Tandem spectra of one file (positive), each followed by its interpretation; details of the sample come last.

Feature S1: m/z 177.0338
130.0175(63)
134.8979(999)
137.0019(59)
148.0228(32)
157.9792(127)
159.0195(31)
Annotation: Likely inorganic or metal-containing ion. This scan alone may not settle the call. Confidence 0.78. RT 1.4 min. CE 35.

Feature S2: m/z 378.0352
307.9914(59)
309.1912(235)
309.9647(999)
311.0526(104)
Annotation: Likely inorganic or metal-containing ion. This scan alone may not settle the call. Confidence 0.78. RT 1.4 min. CE 35.

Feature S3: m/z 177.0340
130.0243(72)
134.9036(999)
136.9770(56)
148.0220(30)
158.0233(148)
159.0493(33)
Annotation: Likely inorganic or metal-containing ion. This scan alone may not settle the call. Confidence 0.78. RT 1.4 min. CE 35.

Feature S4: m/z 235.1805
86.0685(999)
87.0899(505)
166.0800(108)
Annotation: Best ion formula, uncertain: C14H23N2O+. This scan alone may not settle the call. Some main peaks are unassigned, so the spectrum may be mixed. RT 1.4 min. CE 35.

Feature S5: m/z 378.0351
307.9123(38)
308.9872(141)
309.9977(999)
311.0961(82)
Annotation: Likely inorganic or metal-containing ion. This scan alone may not settle the call. Confidence 0.78. RT 1.5 min. CE 35.

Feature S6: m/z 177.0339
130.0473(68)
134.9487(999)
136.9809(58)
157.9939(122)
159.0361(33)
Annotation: Likely inorganic or metal-containing ion. This scan alone may not settle the call. Confidence 0.78. RT 1.5 min. CE 35.

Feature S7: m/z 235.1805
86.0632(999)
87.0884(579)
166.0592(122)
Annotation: Best ion formula, uncertain: C14H23N2O+. This scan alone may not settle the call. Some main peaks are unassigned, so the spectrum may be mixed. RT 1.5 min. CE 35.

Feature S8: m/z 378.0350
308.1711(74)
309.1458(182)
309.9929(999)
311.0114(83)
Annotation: Likely inorganic or metal-containing ion. This scan alone may not settle the call. Confidence 0.78. RT 1.5 min. CE 35.

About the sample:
Listed for the study as a whole: Jatropha curcas, blank sample
MS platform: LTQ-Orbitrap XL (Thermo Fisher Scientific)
This injection: dev stage: stage 3; tissue: fruit; isolate: KDRI2022_SE15_JC0003
Study: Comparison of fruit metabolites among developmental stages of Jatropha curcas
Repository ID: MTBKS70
